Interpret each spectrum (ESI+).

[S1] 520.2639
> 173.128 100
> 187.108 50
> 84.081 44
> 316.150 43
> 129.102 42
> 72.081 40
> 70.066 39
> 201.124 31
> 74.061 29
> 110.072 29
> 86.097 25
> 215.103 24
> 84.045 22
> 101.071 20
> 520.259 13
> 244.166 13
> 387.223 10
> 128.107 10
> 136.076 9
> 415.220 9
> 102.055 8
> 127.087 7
Fragments with one fitting formula: 173.128 C8H17N2O2+, 129.102 C6H13N2O+, 84.081 C5H10N+, 72.081 C4H10N+, 70.066 C4H8N+. Commonly read as 84.081 (lysine or pipecolate immonium), 70.066 (proline immonium), though other structures fit. No confident formula. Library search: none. It comes off at 438 s.

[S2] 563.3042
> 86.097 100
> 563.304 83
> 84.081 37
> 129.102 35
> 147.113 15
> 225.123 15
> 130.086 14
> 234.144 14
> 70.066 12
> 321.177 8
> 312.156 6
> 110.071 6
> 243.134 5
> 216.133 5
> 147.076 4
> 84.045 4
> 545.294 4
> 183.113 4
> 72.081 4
Fragments with one fitting formula: 147.113 C6H15N2O2+, 130.086 C6H12NO2+, 129.102 C6H13N2O+, 86.097 C5H12N+, 84.081 C5H10N+. Commonly read as 86.097 (leucine or isoleucine immonium), 84.081 (lysine or pipecolate immonium), though other structures fit. No confident formula. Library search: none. It comes off at 439 s.

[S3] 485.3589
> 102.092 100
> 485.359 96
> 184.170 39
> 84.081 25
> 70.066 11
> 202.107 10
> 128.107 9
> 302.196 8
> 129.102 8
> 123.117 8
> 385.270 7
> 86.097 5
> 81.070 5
Main product ions: 202.107 C9H16NO4+, 184.170 C11H22NO+, 128.107 C7H14NO+, 102.092 C5H12NO+, 84.081 C5H10N+, 70.066 C4H8N+. Tentatively CC1(C)CC(OC(=O)CCC(=O)OC2CC(C)(C)N(CCO)C(C)(C)C2)CC(C)(C)N1CCO (C26H48N2O6, [M+H]+). Confidence 0.62. It comes off at 442 s.
Chance of each structure for C26H48N2O6 [M+H]+: 62% CC1(C)CC(OC(=O)CCC(=O)OC2CC(C)(C)N(CCO)C(C)(C)C2)CC(C)(C)N1CCO; 5% CCON1C(C)(C)CC(OC(=O)CCC(=O)OC2CC(C)(C)N(OCC)C(C)(C)C2)CC1(C)C; 33% something else

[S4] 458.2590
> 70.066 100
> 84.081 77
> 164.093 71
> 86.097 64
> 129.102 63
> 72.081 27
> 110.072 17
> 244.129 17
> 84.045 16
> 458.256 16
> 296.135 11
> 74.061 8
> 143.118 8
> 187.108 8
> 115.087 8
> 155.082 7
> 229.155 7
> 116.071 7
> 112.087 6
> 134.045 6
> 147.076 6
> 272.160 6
Fragments with one fitting formula: 164.093 C7H10N5+, 129.102 C6H13N2O+, 86.097 C5H12N+, 84.081 C5H10N+, 70.066 C4H8N+. Commonly read as 86.097 (leucine or isoleucine immonium), 84.081 (lysine or pipecolate immonium), 70.066 (proline immonium), though other structures fit. No confident formula. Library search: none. It comes off at 444 s.

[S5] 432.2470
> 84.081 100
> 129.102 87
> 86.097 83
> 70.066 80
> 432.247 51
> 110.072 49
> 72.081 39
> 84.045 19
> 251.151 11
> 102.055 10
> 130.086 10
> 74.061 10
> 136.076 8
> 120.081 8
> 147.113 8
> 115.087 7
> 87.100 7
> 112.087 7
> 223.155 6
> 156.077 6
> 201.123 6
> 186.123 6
Fragments with one fitting formula: 129.102 C6H13N2O+, 110.072 C5H8N3+, 86.097 C5H12N+, 84.081 C5H10N+, 70.066 C4H8N+. Commonly read as 110.072 (histidine immonium), 86.097 (leucine or isoleucine immonium), 84.081 (lysine or pipecolate immonium), though other structures fit. No confident formula. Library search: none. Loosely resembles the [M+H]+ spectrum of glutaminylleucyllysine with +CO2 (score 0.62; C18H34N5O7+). It comes off at 445 s.

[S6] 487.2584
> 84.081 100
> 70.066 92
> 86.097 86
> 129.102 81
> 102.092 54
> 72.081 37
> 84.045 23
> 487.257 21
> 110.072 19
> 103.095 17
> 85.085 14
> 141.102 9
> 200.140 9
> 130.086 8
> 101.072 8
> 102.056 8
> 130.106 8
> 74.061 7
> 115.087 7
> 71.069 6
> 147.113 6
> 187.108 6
Best ion formula, uncertain: C21H36N5O8+. The selected precursor is its M+1 isotope peak. Confidence 0.71. It comes off at 447 s.

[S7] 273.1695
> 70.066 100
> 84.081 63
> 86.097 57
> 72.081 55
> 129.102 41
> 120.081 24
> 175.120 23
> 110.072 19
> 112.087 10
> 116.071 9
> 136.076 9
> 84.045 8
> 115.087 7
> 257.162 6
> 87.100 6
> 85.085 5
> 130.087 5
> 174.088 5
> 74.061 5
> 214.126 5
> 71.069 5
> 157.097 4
Fragments with one fitting formula: 129.102 C6H13N2O+, 86.097 C5H12N+, 84.081 C5H10N+, 72.081 C4H10N+, 70.066 C4H8N+. Commonly read as 86.097 (leucine or isoleucine immonium), 84.081 (lysine or pipecolate immonium), 70.066 (proline immonium), though other structures fit. No confident formula. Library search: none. It comes off at 448 s.

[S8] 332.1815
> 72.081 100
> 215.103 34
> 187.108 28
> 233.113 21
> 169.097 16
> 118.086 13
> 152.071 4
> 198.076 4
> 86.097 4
Fragments: 233.113 C9H17N2O5+, 215.103 C9H15N2O4+, 187.108 C8H15N2O3+, 72.081 C4H10N+. Tentatively Val-Asp-Val, CC(C)C(N)C(=O)NC(CC(=O)O)C(=O)NC(C(=O)O)C(C)C or a related isomer (C14H25N3O6, [M+H]+). Confidence 0.62. It comes off at 449 s.
Chance of each structure for C14H25N3O6 [M+H]+: 62% Val-Asp-Val, CC(C)C(N)C(=O)NC(CC(=O)O)C(=O)NC(C(=O)O)C(C)C; 38% something else

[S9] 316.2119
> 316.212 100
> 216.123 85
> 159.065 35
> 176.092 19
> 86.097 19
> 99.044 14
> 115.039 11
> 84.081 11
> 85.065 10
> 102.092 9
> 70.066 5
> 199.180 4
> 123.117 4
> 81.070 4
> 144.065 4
Peaks explained: 216.123 C10H18NO4+, 176.092 C7H14NO4+, 159.065 C7H11O4+, 86.097 C5H12N+. Tentatively COC(=O)CCC(=O)OCCN1C(C)(C)CC(O)CC1(C)C (C16H29NO5, [M+H]+). Confidence 0.64. It comes off at 451 s.
Chance of each structure for C16H29NO5 [M+H]+: 64% COC(=O)CCC(=O)OCCN1C(C)(C)CC(O)CC1(C)C; 6% C=C(CC(=O)OC)OOCCN1C(C)(C)CC(O)CC1(C)C; 3% COC(=O)CCC(=O)OCCN1C(C)(C)CCC(O)C1(C)C; 27% something else

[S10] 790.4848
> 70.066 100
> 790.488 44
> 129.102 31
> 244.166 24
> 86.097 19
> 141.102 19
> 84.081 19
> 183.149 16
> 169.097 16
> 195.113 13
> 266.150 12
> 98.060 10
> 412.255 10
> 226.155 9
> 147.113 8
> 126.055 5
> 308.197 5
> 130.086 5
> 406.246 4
Fragments with one fitting formula: 141.102 C7H13N2O+, 129.102 C6H13N2O+, 86.097 C5H12N+, 84.081 C5H10N+, 70.066 C4H8N+. Commonly read as 86.097 (leucine or isoleucine immonium), 84.081 (lysine or pipecolate immonium), 70.066 (proline immonium), though other structures fit. No confident formula. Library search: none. It comes off at 451 s.

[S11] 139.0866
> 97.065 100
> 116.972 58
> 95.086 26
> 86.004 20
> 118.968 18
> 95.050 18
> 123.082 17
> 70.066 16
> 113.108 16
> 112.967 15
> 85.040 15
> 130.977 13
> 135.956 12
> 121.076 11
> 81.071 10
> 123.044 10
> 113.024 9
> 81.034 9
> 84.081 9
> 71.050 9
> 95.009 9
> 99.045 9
Losses from the precursor: H2O to 121.076. Peaks explained: 97.065 C6H9O+, 95.050 C6H7O+. Best ion formula, uncertain: C7H11N2O+. It comes off at 452 s.

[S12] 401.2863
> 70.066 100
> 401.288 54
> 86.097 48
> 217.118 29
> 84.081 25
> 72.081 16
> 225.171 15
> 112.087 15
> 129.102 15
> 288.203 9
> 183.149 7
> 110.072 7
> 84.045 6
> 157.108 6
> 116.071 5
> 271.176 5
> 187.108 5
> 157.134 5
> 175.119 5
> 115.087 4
Peaks explained: 225.171 C11H21N4O+, 217.118 C9H17N2O4+, 86.097 C5H12N+, 84.081 C5H10N+, 72.081 C4H10N+, 70.066 C4H8N+. Tentatively Arg-Ile-Ile, CCC(C)C(NC(=O)C(NC(=O)C(N)CCCN=C(N)N)C(C)CC)C(=O)O or a related isomer (C18H36N6O4, [M+H]+). Class: Polypeptides. Confidence 0.52. It comes off at 452 s.
Chance of each structure for C18H36N6O4 [M+H]+: 11% Arg-Ile-Ile, CCC(C)C(NC(=O)C(NC(=O)C(N)CCCN=C(N)N)C(C)CC)C(=O)O; 5% Arg-Leu-Ile, CCC(C)C(NC(=O)C(CC(C)C)NC(=O)C(N)CCCN=C(N)N)C(=O)O; 4% Arg-Leu-Leu, CC(C)CC(NC(=O)C(CC(C)C)NC(=O)C(N)CCCN=C(N)N)C(=O)O; 4% Arg-Ile-Leu, CCC(C)C(NC(=O)C(N)CCCN=C(N)N)C(=O)NC(CC(C)C)C(=O)O; 76% something else

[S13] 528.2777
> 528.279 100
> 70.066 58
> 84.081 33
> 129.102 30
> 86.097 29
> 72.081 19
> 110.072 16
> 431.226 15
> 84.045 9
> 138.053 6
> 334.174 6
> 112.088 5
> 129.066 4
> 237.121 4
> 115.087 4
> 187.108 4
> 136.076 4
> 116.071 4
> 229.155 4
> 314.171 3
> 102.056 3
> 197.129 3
Fragments with one fitting formula: 129.102 C6H13N2O+, 86.097 C5H12N+, 84.081 C5H10N+, 72.081 C4H10N+, 70.066 C4H8N+. Commonly read as 86.097 (leucine or isoleucine immonium), 84.081 (lysine or pipecolate immonium), 70.066 (proline immonium), though other structures fit. No confident formula. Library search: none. It comes off at 453 s.

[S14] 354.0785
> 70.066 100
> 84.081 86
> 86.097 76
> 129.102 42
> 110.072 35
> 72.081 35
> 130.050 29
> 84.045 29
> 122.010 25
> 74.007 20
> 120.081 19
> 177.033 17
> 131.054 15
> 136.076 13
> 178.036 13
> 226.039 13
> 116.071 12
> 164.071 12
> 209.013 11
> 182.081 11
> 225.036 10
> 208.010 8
Fragments with one fitting formula: 129.102 C6H13N2O+, 110.072 C5H8N3+, 86.097 C5H12N+, 84.081 C5H10N+, 70.066 C4H8N+. Commonly read as 110.072 (histidine immonium), 86.097 (leucine or isoleucine immonium), 84.081 (lysine or pipecolate immonium), though other structures fit. Candidate ion formulas, none certain: C14H17ClN5O2S+ 0.43; C11H20N3O6S2+ 0.19. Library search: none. It comes off at 453 s.

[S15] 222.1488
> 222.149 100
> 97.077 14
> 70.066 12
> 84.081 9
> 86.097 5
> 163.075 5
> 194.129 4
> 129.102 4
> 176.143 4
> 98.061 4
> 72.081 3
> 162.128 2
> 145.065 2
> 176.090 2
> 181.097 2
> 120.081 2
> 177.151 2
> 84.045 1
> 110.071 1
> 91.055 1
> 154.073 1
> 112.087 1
Losses from the precursor: CH2O2 to 176.143, C3H9N to 163.075, C2H4O2 to 162.128. Assigned ions: 176.143 C12H18N+, 163.075 C10H11O2+, 98.061 C5H8NO+, 86.097 C5H12N+, 84.081 C5H10N+, 70.066 C4H8N+. Ion formula C13H20NO2+; adduct and structure open. Confidence 0.98. It comes off at 455 s.

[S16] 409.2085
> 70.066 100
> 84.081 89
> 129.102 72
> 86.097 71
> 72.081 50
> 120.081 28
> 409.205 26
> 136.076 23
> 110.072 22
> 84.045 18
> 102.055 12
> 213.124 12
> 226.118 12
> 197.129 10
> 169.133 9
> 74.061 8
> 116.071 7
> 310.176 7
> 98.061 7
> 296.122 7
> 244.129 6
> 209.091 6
Fragments: 129.102 C6H13N2O+, 86.097 C5H12N+, 84.081 C5H10N+, 70.066 C4H8N+. Likely Asp-Lys-Phe, NCCCCC(NC(=O)C(N)CC(=O)O)C(=O)NC(Cc1ccccc1)C(=O)O or a close isomer (C19H28N4O6, [M+H]+). Class: Polypeptides. Confidence 0.74. It comes off at 456 s.
Chance of each structure for C19H28N4O6 [M+H]+: 74% Asp-Lys-Phe, NCCCCC(NC(=O)C(N)CC(=O)O)C(=O)NC(Cc1ccccc1)C(=O)O; 26% something else

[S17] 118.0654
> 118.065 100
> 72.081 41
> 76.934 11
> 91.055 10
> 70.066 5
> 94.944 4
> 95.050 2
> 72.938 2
Losses from the precursor: HCN to 91.055. Ion formula C8H8N+; adduct and structure open. It comes off at 456 s.

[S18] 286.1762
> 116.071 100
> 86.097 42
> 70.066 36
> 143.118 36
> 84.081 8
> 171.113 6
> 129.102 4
Fragment formulas: 171.113 C8H15N2O2+, 143.118 C7H15N2O+, 116.071 C5H10NO2+, 86.097 C5H12N+, 84.081 C5H10N+, 70.066 C4H8N+. Tentatively Ala-Val-Pro, CC(N)C(=O)NC(C(=O)N1CCCC1C(=O)O)C(C)C or a related isomer (C13H23N3O4, [M+H]+). Confidence 0.50. It comes off at 457 s.
Chance of each structure for C13H23N3O4 [M+H]+: 50% Ala-Val-Pro, CC(N)C(=O)NC(C(=O)N1CCCC1C(=O)O)C(C)C; 4% Val-Ala-Pro, CC(NC(=O)C(N)C(C)C)C(=O)N1CCCC1C(=O)O; 4% CC(C)CC(N)C(=O)NCC(=O)N1CCCC1C(=O)O; 42% something else

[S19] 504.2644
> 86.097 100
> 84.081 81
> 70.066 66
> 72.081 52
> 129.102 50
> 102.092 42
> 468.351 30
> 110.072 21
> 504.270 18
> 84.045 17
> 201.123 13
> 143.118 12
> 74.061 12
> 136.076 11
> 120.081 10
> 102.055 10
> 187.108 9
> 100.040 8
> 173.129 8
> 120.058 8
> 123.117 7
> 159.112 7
Candidate ion formulas, none certain: C33H34N3O2+ 0.69. If right, neutral C33H33N3O2, [M+H]+. Under C33H34N3O2+: peaks explained: 86.097 C5H12N+, 84.081 C5H10N+, 72.081 C4H10N+, 70.066 C4H8N+. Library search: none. It comes off at 459 s.

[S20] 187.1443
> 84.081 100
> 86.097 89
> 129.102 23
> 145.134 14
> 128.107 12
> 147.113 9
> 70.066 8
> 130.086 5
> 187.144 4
Losses from the precursor: C2H2O to 145.134. Fragments: 145.134 C7H17N2O+, 129.102 C6H13N2O+, 86.097 C5H12N+, 84.081 C5H10N+. C9H19N2O2+; most likely C9H18N2O2 as [M+H]+. No structure assigned. Class: Carboxylic acids and derivatives. Confidence 0.81. It comes off at 459 s.

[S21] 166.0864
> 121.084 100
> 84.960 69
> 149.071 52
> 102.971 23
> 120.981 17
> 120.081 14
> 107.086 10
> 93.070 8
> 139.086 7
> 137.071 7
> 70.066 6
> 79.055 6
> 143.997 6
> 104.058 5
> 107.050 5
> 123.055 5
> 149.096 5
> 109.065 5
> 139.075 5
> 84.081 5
Losses from the precursor: CH2O2 to 120.081. Peaks explained: 120.081 C8H10N+, 107.086 C8H11+, 93.070 C7H9+, 70.066 C4H8N+. Best ion formula, uncertain: C9H12NO2+. May be an in-source fragment. Some main peaks are unassigned, so the spectrum may be mixed. It comes off at 461 s.

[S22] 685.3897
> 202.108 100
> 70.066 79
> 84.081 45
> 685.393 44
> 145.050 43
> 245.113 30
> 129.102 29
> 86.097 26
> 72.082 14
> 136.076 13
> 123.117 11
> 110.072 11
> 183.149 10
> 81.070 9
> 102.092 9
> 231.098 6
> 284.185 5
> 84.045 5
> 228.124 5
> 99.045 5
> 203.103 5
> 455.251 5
Fragments with one fitting formula: 129.102 C6H13N2O+, 86.097 C5H12N+, 84.081 C5H10N+, 72.082 C4H10N+, 70.066 C4H8N+. Commonly read as 86.097 (leucine or isoleucine immonium), 84.081 (lysine or pipecolate immonium), 70.066 (proline immonium), though other structures fit. No confident formula. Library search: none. It comes off at 466 s.

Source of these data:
Study design: Streptomyces clavuligerus wild type and strains overexpressing frr, rpsL or rpsL variants (K88E, L90K, R94G) were grown on solid media and extracted with methanol or ethyl acetate. Untargeted LC-MS/MS and molecular networking were used to find specialized metabolites, including ones from silent gene clusters.
Run type: blank
Title: Streptomyces clavuligerus Lab
Tags: Specialized metabolites
